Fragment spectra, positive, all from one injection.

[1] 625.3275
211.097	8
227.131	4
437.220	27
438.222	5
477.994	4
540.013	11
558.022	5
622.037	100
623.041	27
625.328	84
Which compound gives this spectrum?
Tentative composition C30H50NaO12+. This scan alone may not settle the call. Much of the strong signal is not assigned to this ion. Elutes at 5.8 min.

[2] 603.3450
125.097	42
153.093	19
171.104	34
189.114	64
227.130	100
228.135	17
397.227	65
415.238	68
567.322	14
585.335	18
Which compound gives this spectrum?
Tentative composition C30H51O12+. Elutes at 5.8 min.
Assigned peaks: 125.097: C8H13O+ | 153.093: C9H13O2+ | 171.104: C9H15O3+ | 189.114: C9H17O4+ | 227.130: C12H19O4+ | 397.227: C21H33O7+ | 415.238: C21H35O8+ | 567.322: C30H47O10+ (2 H2O lost)

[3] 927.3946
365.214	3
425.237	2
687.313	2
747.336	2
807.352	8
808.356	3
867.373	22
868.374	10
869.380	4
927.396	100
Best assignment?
Mass differences fit C2H4O2 to 867.373, C6H12O6 to 747.336. Elutes at 5.9 min.

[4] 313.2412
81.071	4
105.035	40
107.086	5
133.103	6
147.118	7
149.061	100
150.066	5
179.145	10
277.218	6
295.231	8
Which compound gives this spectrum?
Composition C18H33O4+; not identified further. This scan alone may not settle the call. Confidence 0.96. Elutes at 5.9 min.
Assigned peaks: 81.071: C6H9+ | 105.035: C7H5O+ | 107.086: C8H11+ | 147.118: C11H15+ | 149.061: C9H9O2+ | 179.145: C12H19O+ | 277.218: C18H29O2+ (2 H2O lost) | 295.231: C18H31O3+ (H2O lost)

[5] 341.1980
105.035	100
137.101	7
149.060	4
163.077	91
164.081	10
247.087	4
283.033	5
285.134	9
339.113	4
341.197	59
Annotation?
Candidate ion formulas, none certain: C19H25N4O2+, score 0.33. Elutes at 5.9 min.

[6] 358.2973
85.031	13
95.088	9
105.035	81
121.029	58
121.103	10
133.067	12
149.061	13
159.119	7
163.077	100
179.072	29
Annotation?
Composition C20H40NO4+; not identified further. Class: Fatty Acyls. This scan alone may not settle the call. Confidence 0.97. Elutes at 5.9 min.
Assigned peaks: 105.035: C7H5O+ | 121.029: C7H5O2+ | 121.103: C9H13+ | 133.067: C9H9O+ | 149.061: C9H9O2+ | 159.119: C12H15+ | 163.077: C10H11O2+

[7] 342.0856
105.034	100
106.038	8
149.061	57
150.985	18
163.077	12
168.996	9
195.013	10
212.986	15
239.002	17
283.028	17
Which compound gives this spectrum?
Candidate ion formulas, none certain: C10H21N3O6PS+, score 0.27. Elutes at 6.0 min.

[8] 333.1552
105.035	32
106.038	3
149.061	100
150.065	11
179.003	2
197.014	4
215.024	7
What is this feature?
Tentatively Diethylene glycol dibenzoate, O=C(OCCOCCOC(=O)c1ccccc1)c1ccccc1 (C18H18O5, [M+NH4]+). What was isolated is the M+1 isotope of that ion. Confidence 0.59. Elutes at 6.0 min.

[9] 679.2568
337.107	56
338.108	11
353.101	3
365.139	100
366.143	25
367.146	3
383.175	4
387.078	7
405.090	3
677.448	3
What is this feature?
Tentative composition C38H40NaO10+. This ion alone may not settle the call. Confidence 0.72. Elutes at 6.2 min.

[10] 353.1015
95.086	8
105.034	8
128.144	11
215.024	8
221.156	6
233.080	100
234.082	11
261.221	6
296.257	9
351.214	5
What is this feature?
Likely formula C18H18O6 ([M+Na]+, ion C18H18NaO6+). This scan alone may not settle the call. Confidence 0.84. Elutes at 6.2 min.
Structure candidates for C18H18O6 [M+Na]+, most likely first: 0.18 O=C(OCCOCCOC(=O)c1ccccc1O)c1ccccc1 (in silico) | 0.82 not listed
Assigned peaks: 95.086: C7H11+ | 105.034: C7H5O+

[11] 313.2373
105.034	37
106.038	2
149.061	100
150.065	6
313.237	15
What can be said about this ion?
Candidate ion formulas, none certain: C18H33O4+, score 0.79. If right, neutral C18H32O4, [M+H]+. Under C18H33O4+: fragments: 149.061 C9H9O2+, 105.034 C7H5O+. Elutes at 6.2 min.

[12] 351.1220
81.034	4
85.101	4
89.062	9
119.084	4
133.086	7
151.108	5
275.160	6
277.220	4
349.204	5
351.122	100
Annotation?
Composition C21H19O5+; not identified further. This scan alone may not settle the call. Elutes at 6.4 min.

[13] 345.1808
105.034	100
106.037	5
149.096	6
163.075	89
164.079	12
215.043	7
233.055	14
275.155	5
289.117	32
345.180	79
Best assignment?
Likely formula C15H31O5P ([M+Na]+, ion C15H31NaO5P+). Class: Organic phosphonic acids and derivatives. This scan alone may not settle the call. Confidence 0.73. Elutes at 6.5 min.
Structure candidates for C15H31O5P [M+Na]+, most likely first: 0.33 butyl 3-dibutoxyphosphorylpropanoate, CCCCOC(=O)CCP(=O)(OCCCC)OCCCC | 0.05 butyl 2-dibutoxyphosphorylpropanoate, CCCCOC(=O)C(C)P(=O)(OCCCC)OCCCC | 0.62 not listed
Assigned peaks: 105.034: C7H5O+ | 149.096: C10H13O+ | 215.043: C7H13NaO4P+ | 233.055: C7H15NaO5P+ | 289.117: C11H23NaO5P+ (C4H8 lost) | 345.180: C15H31NaO5P+ precursor

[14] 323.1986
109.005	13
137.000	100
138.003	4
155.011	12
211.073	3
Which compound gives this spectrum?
[M+H]+ of C15H31O5P, probably butyl 3-dibutoxyphosphorylpropanoate, CCCCOC(=O)CCP(=O)(OCCCC)OCCCC. Confidence 0.72. Elutes at 6.5 min.
Structure candidates for C15H31O5P [M+H]+, most likely first: 0.72 butyl 3-dibutoxyphosphorylpropanoate, CCCCOC(=O)CCP(=O)(OCCCC)OCCCC | 0.28 not listed
Assigned peaks: 109.005: C2H6O3P+ | 137.000: C3H6O4P+

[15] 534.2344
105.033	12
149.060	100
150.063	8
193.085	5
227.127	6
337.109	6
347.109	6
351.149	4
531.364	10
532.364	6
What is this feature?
Likely formula C27H32O10 ([M+NH4]+, ion C27H36NO10+). Class: Benzene and substituted derivatives. This scan alone may not settle the call. Confidence 0.86. Elutes at 6.5 min.
Structure candidates for C27H32O10 [M+NH4]+, most likely first: 0.13 O=C(CCCC(=O)OCCOCCOC(=O)c1ccccc1)OCCOCCOC(=O)c1ccccc1 (in silico) | 0.03 CC(CC(=O)OCCOCCOC(=O)c1ccccc1)C(=O)OCCOCCOC(=O)c1ccccc1 (in silico) | 0.84 not listed
Assigned peaks: 105.033: C7H5O+ | 149.060: C9H9O2+ | 193.085: C11H13O3+ | 227.127: C12H19O4+

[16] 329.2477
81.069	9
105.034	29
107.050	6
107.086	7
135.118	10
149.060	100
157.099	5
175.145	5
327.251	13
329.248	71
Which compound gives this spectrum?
A weak lead: FA 22:6, C22H32O2, [M+H]+. Confidence 0.62. Elutes at 6.5 min.
Assigned peaks: 81.069: C6H9+ | 105.034: C7H5O+ | 107.050: C7H7O+ | 107.086: C8H11+ | 135.118: C10H15+ | 149.060: C9H9O2+ | 329.248: C22H33O2+ precursor

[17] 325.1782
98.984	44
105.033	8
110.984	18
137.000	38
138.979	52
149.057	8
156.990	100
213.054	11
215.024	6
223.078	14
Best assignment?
Likely formula C14H29O6P ([M+H]+, ion C14H30O6P+). Confidence 0.76. Elutes at 6.5 min.
Structure candidates for C14H29O6P [M+H]+, most likely first: 0.10 CCCCOC(=O)COP(=O)(OCCCC)OCCCC (in silico) | 0.90 not listed
Assigned peaks: 98.984: H4O4P+ | 105.033: C7H5O+ | 110.984: CH4O4P+ | 137.000: C3H6O4P+ | 138.979: C2H4O5P+ | 156.990: C2H6O6P+ | 213.054: C6H14O6P+

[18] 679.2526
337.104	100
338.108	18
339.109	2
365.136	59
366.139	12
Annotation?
Candidate ion formulas, none certain: C40H39O10+, score 0.20. Elutes at 6.6 min.

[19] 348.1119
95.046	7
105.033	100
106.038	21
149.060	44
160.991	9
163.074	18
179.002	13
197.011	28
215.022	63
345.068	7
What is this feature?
Candidate ion formulas, none certain: C16H19N3O4P+, score 0.10. Elutes at 6.6 min.

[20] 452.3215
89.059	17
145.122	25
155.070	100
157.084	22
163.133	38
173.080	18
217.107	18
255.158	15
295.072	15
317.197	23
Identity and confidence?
Tentatively Bis[2-(2-butoxyethoxy)ethyl] hexandioate, CCCCOCCOCCOC(=O)CCCCC(=O)OCCOCCOCCCC (C22H42O8, [M+NH4]+). This scan alone may not settle the call. Confidence 0.51. Elutes at 6.7 min.
Structure candidates for C22H42O8 [M+NH4]+, most likely first: 0.51 Bis[2-(2-butoxyethoxy)ethyl] hexandioate, CCCCOCCOCCOC(=O)CCCCC(=O)OCCOCCOCCCC | 0.04 bis[2-(2-butoxyethoxy)ethyl] 2-propylpropanedioate, CCCCOCCOCCOC(=O)C(CCC)C(=O)OCCOCCOCCCC | 0.03 bis[2-(2-butoxyethoxy)ethyl] 3-methylpentanedioate, CCCCOCCOCCOC(=O)CC(C)CC(=O)OCCOCCOCCCC | 0.42 not listed
Assigned peaks: 89.059: C4H9O2+ | 145.122: C8H17O2+ | 155.070: C8H11O3+ | 157.084: C8H13O3+ | 163.133: C8H19O3+ | 173.080: C8H13O4+ | 217.107: C10H17O5+

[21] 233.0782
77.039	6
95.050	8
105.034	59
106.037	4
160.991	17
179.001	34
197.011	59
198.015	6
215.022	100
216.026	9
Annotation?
Composition C11H14NaO4+; not identified further. This ion alone may not settle the call. Much of the strong signal is not assigned to this ion. Elutes at 6.7 min.

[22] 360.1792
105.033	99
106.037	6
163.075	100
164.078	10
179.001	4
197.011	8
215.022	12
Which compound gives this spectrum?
Tentatively Di(propylene glycol) dibenzoate, CC(COCC(C)OC(=O)c1ccccc1)OC(=O)c1ccccc1 (C20H22O5, [M+NH4]+). Confidence 0.62. Elutes at 6.8 min.
Structure candidates for C20H22O5 [M+NH4]+, most likely first: 0.62 Di(propylene glycol) dibenzoate, CC(COCC(C)OC(=O)c1ccccc1)OC(=O)c1ccccc1 | 0.14 2-(2-benzoyloxypropoxy)propyl benzoate, CC(COC(=O)c1ccccc1)OCC(C)OC(=O)c1ccccc1 | 0.06 2-(1-benzoyloxypropan-2-yloxy)propyl benzoate, CC(COC(=O)c1ccccc1)OC(C)COC(=O)c1ccccc1 | 0.04 3-(3-benzoyloxypropoxy)propyl benzoate, O=C(OCCCOCCCOC(=O)c1ccccc1)c1ccccc1 | 0.14 not listed
Assigned peaks: 105.033: C7H5O+ | 163.075: C10H11O2+

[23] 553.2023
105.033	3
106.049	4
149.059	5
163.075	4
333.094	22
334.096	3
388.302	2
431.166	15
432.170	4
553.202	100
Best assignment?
Likely formula C28H34O10 ([M+Na]+, ion C28H34NaO10+). Confidence 0.74. Elutes at 6.8 min.
Structure candidates for C28H34O10 [M+Na]+, most likely first: 0.07 bis[2-(2-benzoyloxyethoxy)ethyl] hexanedioate, O=C(CCCCC(=O)OCCOCCOC(=O)c1ccccc1)OCCOCCOC(=O)c1ccccc1 | 0.04 O=C(CCC(=O)OCCOCCOC(=O)c1ccccc1)OCCCOCCCOC(=O)c1ccccc1 (in silico) | 0.89 not listed
Assigned peaks: 163.075: C10H11O2+ | 553.202: C28H34NaO10+ precursor

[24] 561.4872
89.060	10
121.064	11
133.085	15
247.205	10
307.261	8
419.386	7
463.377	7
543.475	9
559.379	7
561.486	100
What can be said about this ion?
Composition C36H65O4+; not identified further. This scan alone may not settle the call. Confidence 0.97. Elutes at 6.9 min.
Assigned peaks: 121.064: C8H9O+ | 247.205: C17H27O+ | 307.261: C20H35O2+ | 419.386: C28H51O2+ | 463.377: C29H51O4+ (C7H14 lost) | 543.475: C36H63O3+ (H2O lost) | 561.486: C36H65O4+ precursor

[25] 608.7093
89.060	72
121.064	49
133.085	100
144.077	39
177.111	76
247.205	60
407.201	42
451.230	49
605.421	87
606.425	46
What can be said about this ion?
Small ions: 89.060 C4H9O2+. Elutes at 6.9 min.

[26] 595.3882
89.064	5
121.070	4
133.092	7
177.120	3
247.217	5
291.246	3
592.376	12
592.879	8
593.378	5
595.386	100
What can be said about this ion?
Tentative composition C31H56NaO9+. This scan alone may not settle the call. Elutes at 7.0 min.

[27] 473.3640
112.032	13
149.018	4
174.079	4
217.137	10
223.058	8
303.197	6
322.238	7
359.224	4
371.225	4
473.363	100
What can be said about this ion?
Tentative composition C30H49O4+. This scan alone may not settle the call. Elutes at 7.1 min.

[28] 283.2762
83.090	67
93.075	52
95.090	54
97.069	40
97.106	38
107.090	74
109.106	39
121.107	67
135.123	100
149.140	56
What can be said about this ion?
Unassigned. Elutes at 7.2 min.

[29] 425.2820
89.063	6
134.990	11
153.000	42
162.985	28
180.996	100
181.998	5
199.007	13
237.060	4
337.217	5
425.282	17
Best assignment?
Candidate ion formulas, none certain: C23H41N2O3S+, score 0.10. Elutes at 7.6 min.

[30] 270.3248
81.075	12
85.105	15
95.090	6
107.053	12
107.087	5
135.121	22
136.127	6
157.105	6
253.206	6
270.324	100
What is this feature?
No annotation. Elutes at 7.7 min.

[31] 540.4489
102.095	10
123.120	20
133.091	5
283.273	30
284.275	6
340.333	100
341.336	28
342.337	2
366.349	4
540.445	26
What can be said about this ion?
Tentative composition C28H62NO8+. This scan alone may not settle the call. Much of the strong signal is not assigned to this ion. Elutes at 7.8 min.

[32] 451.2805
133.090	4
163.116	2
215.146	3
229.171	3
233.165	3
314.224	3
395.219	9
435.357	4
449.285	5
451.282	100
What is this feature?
Tentative composition C27H40NaO4+. This ion alone may not settle the call. Elutes at 7.9 min.

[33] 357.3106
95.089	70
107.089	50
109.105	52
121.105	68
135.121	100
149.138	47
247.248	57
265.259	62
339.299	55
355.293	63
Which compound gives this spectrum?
Mass differences fit H2O to 339.299. Elutes at 8.0 min.

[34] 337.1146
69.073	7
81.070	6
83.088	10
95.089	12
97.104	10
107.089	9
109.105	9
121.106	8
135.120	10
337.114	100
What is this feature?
No annotation. Elutes at 8.0 min.

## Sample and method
Sample origin: Homo sapiens
Acquired on: maXis
Preparation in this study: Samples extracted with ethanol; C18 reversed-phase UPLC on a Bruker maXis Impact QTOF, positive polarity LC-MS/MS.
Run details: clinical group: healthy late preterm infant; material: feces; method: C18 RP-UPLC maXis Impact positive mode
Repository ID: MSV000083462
